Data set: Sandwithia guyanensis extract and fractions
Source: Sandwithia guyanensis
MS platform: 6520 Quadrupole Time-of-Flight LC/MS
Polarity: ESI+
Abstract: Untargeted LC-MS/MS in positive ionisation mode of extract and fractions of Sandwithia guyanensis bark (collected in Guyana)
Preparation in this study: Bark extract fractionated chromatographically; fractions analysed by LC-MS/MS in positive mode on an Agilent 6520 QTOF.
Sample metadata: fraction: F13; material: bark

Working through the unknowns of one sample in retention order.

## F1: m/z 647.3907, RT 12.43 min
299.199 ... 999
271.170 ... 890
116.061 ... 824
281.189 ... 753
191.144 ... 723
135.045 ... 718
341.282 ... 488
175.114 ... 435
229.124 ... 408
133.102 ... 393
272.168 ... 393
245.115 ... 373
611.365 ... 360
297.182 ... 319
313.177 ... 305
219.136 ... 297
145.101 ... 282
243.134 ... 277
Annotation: Small ions: 145.101 C11H13+, 133.102 C10H13+.

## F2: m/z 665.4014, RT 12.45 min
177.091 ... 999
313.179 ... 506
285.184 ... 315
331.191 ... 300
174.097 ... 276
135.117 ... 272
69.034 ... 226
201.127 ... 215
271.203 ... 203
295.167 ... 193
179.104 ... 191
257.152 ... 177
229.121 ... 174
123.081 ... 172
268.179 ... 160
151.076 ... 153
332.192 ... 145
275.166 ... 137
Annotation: Small ions: 135.117 C10H15+, 123.081 C8H11O+, 69.034 C4H5O+.

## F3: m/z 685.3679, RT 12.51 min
685.372 ... 999 <C40H54NaO8+ precursor>
667.362 ... 389 <C40H52NaO7+ (loss of H2O)>
338.214 ... 87
109.067 ... 75
215.070 ... 59 <C13H11O3+>
211.109 ... 58 <C13H16NaO+>
235.160 ... 51
369.167 ... 50 <C20H26NaO5+>
667.791 ... 46
535.273 ... 41
555.289 ... 41
135.114 ... 40
355.178 ... 38
639.334 ... 36
372.174 ... 31
267.138 ... 31 <C18H19O2+>
668.358 ... 30
243.142 ... 25
Annotation: Tentative composition C40H54NaO8+. Estimated probability 0.54.

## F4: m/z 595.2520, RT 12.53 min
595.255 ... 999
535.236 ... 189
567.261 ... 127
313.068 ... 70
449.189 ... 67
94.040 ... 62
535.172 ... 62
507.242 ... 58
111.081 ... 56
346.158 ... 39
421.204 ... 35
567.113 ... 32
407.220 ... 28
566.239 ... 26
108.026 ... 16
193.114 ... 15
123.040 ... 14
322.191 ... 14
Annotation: Neutral losses: CO to 567.261. Small ions: 111.081 C7H11O+, 94.040 C4H4N3+.

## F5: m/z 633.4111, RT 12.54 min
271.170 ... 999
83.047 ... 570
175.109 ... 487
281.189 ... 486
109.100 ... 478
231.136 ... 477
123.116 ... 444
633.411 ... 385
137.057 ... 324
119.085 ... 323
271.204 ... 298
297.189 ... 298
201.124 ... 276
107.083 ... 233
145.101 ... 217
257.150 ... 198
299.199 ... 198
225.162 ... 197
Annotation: Tentative composition C40H57O6+. A better scan would help confirm this.

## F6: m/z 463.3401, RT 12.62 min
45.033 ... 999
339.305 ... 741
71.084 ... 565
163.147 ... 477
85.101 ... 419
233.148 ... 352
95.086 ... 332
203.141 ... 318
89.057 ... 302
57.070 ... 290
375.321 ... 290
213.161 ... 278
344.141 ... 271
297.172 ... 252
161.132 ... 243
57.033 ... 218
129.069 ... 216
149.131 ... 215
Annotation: Tentative composition C28H47O5+.

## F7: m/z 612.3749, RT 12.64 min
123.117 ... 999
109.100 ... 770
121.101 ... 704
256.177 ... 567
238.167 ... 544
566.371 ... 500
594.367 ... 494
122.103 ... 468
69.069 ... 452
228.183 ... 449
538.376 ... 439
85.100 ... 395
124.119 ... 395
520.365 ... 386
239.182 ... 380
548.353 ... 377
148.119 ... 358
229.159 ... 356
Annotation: Neutral losses: H2O to 594.367, CH2O2 to 566.371, C2H2O3 to 538.376. Small ions: 123.117 C9H15+, 121.101 C9H13+.

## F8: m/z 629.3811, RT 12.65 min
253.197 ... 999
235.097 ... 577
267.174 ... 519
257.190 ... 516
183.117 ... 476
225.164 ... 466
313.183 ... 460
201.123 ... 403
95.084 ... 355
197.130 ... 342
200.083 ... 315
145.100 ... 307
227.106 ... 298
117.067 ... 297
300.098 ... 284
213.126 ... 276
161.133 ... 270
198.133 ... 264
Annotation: Tentative composition C40H53O6+.
